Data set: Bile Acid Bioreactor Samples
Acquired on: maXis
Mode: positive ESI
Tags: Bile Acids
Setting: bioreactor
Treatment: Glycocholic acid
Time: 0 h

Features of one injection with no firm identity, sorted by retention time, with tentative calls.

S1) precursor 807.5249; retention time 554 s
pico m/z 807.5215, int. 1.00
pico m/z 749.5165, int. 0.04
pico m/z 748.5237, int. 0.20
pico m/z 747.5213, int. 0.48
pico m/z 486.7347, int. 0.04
The ion is C40H80KO13+. Another ion of the same compound would help confirm this.

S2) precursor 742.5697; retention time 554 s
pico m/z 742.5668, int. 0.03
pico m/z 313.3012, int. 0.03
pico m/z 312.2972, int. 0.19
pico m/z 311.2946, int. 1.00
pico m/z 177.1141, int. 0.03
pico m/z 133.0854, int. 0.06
[M+NH4]+ of C38H76O12; a weak lead is CCCCCCCCCCCCCCCCCC(=O)OCCOCCOCCOCCOCCOCCOCCOCCOCCOCCO or something close to it. (p = 0.69).
Annotated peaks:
- 742.5668 C38H80NO12+ precursor
- 311.2946 C20H39O2+
- 133.0854 C6H13O3+
Possible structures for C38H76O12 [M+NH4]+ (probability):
- 69% CCCCCCCCCCCCCCCCCC(=O)OCCOCCOCCOCCOCCOCCOCCOCCOCCOCCO
- 31% something else

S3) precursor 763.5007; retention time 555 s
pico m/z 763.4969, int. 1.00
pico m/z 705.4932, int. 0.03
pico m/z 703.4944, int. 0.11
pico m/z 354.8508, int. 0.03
Ion formula probably C38H76KO12+. Another ion of the same compound would help confirm this.

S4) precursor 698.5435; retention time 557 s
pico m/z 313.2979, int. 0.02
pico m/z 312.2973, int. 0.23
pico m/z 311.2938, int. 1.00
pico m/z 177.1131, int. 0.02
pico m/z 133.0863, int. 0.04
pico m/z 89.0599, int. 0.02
[M+NH4]+ of C36H72O11; a weak lead is CCCCCCCCCCCCCCCCCC(=O)OCCOCCOCCOCCOCCOCCOCCOCCOCCO or something close to it. Likely class: Fatty Acyls. (p = 0.70).
Annotated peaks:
- 311.2938 C20H39O2+
- 133.0863 C6H13O3+
Possible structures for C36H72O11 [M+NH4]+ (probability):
- 70% CCCCCCCCCCCCCCCCCC(=O)OCCOCCOCCOCCOCCOCCOCCOCCOCCO
- 30% something else

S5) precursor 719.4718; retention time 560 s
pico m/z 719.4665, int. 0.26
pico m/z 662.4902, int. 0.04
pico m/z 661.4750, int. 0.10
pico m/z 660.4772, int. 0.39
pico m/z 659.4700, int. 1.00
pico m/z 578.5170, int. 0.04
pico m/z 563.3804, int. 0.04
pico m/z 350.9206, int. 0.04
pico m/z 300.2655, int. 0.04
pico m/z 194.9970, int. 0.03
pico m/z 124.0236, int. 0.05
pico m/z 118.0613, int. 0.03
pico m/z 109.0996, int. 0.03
Ion formula probably C36H72KO11+. Another ion of the same compound would help confirm this.

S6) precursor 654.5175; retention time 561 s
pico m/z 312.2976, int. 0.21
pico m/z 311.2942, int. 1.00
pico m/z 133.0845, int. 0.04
[M+NH4]+ of C34H68O10; probably CCCCCCCCCCCCCCCCCC(=O)OCCOCCOCCOCCOCCOCCOCCOCCO or a near isomer. (p = 0.74).
Annotated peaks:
- 311.2942 C20H39O2+
Possible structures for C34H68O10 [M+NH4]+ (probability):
- 74% CCCCCCCCCCCCCCCCCC(=O)OCCOCCOCCOCCOCCOCCOCCOCCO
- 26% something else

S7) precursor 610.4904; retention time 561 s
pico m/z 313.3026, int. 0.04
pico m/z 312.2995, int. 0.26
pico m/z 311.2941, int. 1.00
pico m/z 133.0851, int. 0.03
[M+NH4]+ of C32H64O9; a weak lead is CCCCCCCCCCCCCCCCCC(=O)OCCOCCOCCOCCOCCOCCOCCO or something close to it. (p = 0.58).
Annotated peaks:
- 311.2941 C20H39O2+
Possible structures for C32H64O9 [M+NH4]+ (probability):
- 58% CCCCCCCCCCCCCCCCCC(=O)OCCOCCOCCOCCOCCOCCOCCO
- 42% something else

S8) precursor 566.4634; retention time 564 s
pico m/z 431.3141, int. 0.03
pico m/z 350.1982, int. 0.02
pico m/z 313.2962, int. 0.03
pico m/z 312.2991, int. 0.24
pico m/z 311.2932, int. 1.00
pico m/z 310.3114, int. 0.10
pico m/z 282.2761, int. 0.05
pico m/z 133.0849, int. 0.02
[M+NH4]+ of C30H60O8; probably CCCCCCCCCCCCCCCCCC(=O)OCCOCCOCCOCCOCCOCCO or a near isomer. (p = 0.71).
Annotated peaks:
- 311.2932 C20H39O2+
- 310.3114 C20H40NO+
- 282.2761 C18H36NO+
Possible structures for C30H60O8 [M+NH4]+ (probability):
- 71% CCCCCCCCCCCCCCCCCC(=O)OCCOCCOCCOCCOCCOCCO
- 29% something else

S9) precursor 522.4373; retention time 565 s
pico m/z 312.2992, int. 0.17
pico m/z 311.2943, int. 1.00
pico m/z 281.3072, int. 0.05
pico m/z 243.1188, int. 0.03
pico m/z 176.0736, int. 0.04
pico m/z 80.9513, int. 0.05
The ion is C28H60NO7+. This scan alone may not settle the call. Some main peaks are unassigned, so the spectrum may be mixed.

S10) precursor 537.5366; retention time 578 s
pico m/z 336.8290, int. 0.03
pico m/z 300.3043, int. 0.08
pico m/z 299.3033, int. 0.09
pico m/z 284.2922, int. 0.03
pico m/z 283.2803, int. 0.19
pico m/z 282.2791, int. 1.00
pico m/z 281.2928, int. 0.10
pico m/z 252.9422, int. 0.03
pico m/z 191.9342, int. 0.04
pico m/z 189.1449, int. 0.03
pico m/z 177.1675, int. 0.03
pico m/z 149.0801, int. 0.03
[M+H]+ of C34H68N2O2; a weak lead is N-[2-(hexadecanoylamino)ethyl]hexadecanamide, CCCCCCCCCCCCCCCC(=O)NCCNC(=O)CCCCCCCCCCCCCCC or something close to it. (p = 0.67).
Annotated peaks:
- 299.3033 C18H39N2O+
- 282.2791 C18H36NO+
- 281.2928 C18H37N2+
Possible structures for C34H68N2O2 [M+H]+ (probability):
- 67% N-[2-(hexadecanoylamino)ethyl]hexadecanamide, CCCCCCCCCCCCCCCC(=O)NCCNC(=O)CCCCCCCCCCCCCCC
- 33% something else

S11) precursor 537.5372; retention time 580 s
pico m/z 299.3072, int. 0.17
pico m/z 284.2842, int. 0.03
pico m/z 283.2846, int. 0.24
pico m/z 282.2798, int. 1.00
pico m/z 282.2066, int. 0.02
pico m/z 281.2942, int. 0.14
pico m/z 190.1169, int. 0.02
[M+H]+ of C34H68N2O2; a weak lead is N-[2-(hexadecanoylamino)ethyl]hexadecanamide, CCCCCCCCCCCCCCCC(=O)NCCNC(=O)CCCCCCCCCCCCCCC or something close to it. (p = 0.68).
Annotated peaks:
- 299.3072 C18H39N2O+
- 282.2798 C18H36NO+
- 281.2942 C18H37N2+
Possible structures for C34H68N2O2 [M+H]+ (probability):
- 68% N-[2-(hexadecanoylamino)ethyl]hexadecanamide, CCCCCCCCCCCCCCCC(=O)NCCNC(=O)CCCCCCCCCCCCCCC
- 32% something else

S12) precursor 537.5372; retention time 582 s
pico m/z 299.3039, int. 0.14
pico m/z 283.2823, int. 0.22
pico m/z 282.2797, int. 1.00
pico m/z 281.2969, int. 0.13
[M+H]+ of C34H68N2O2; a weak lead is N-[2-(hexadecanoylamino)ethyl]hexadecanamide, CCCCCCCCCCCCCCCC(=O)NCCNC(=O)CCCCCCCCCCCCCCC or something close to it. Likely class: Fatty Acyls. (p = 0.68).
Annotated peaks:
- 299.3039 C18H39N2O+
- 282.2797 C18H36NO+
- 281.2969 C18H37N2+
Possible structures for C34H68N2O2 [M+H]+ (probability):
- 68% N-[2-(hexadecanoylamino)ethyl]hexadecanamide, CCCCCCCCCCCCCCCC(=O)NCCNC(=O)CCCCCCCCCCCCCCC
- 32% something else

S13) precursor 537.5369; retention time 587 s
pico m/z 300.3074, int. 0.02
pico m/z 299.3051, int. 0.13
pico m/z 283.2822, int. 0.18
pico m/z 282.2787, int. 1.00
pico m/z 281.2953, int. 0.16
[M+H]+ of C34H68N2O2; a weak lead is N-[2-(hexadecanoylamino)ethyl]hexadecanamide, CCCCCCCCCCCCCCCC(=O)NCCNC(=O)CCCCCCCCCCCCCCC or something close to it. Likely class: Fatty Acyls. (p = 0.68).
Annotated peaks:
- 299.3051 C18H39N2O+
- 282.2787 C18H36NO+
- 281.2953 C18H37N2+
Possible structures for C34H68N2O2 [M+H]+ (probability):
- 68% N-[2-(hexadecanoylamino)ethyl]hexadecanamide, CCCCCCCCCCCCCCCC(=O)NCCNC(=O)CCCCCCCCCCCCCCC
- 32% something else

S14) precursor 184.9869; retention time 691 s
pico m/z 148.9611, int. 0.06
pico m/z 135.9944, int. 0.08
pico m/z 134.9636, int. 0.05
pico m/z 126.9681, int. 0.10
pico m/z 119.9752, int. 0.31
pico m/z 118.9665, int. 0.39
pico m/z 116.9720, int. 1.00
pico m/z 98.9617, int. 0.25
Reads as inorganic or metal-containing ion. (p = 0.80)

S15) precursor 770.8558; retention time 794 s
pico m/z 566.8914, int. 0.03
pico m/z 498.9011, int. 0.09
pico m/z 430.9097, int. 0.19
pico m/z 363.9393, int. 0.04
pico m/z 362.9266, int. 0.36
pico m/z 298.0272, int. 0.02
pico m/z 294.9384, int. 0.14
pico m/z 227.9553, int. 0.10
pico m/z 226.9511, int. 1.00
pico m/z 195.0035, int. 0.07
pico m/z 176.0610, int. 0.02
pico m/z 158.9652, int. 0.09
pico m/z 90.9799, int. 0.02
Likely salt cluster ion: C11H7O18F6Na10+. This scan alone may not settle the call. (p = 0.88)

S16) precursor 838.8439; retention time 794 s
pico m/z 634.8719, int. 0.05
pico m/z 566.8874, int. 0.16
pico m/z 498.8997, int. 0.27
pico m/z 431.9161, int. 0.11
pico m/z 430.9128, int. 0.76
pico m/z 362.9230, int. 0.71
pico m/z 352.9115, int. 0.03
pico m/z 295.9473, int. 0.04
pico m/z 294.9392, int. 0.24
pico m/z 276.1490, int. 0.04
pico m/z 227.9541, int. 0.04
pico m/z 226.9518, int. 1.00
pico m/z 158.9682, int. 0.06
Likely salt cluster ion: C12H8O20F6Na11+. (p = 0.89)

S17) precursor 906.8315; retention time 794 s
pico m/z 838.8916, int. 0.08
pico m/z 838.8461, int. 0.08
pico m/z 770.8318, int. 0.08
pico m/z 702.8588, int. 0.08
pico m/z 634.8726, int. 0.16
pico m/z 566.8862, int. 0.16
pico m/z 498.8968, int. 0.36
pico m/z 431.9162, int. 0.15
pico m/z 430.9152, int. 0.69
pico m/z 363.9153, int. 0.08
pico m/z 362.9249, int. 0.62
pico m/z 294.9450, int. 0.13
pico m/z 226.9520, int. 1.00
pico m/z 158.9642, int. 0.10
Likely salt cluster ion: C13H13O26Na14+. (p = 0.90)

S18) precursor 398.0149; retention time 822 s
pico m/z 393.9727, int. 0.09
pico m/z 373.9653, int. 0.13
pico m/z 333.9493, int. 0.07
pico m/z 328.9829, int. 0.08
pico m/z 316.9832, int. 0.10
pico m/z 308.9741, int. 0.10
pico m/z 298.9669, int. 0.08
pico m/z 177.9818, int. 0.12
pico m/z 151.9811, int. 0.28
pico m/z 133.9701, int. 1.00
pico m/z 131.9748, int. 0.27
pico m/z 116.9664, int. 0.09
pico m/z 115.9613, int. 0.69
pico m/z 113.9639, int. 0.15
Reads as inorganic or metal-containing ion. (p = 0.80)

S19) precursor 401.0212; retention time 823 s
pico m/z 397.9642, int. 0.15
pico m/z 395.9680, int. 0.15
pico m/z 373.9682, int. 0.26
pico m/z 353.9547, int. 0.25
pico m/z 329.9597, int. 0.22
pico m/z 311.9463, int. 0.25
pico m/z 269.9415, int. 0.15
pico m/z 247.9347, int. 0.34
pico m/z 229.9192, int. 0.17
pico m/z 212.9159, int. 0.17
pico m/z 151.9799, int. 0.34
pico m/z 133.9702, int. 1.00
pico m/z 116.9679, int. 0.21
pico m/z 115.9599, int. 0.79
Reads as inorganic or metal-containing ion. (p = 0.80)

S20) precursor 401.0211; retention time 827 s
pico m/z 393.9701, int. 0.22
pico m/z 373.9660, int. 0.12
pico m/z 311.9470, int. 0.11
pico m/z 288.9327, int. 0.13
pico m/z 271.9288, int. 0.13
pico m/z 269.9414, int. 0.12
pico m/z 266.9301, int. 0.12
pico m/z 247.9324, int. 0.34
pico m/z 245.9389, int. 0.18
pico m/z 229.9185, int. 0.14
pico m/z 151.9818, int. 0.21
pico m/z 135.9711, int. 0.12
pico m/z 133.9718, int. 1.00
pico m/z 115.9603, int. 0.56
Reads as inorganic or metal-containing ion. This scan alone may not settle the call. (p = 0.78)
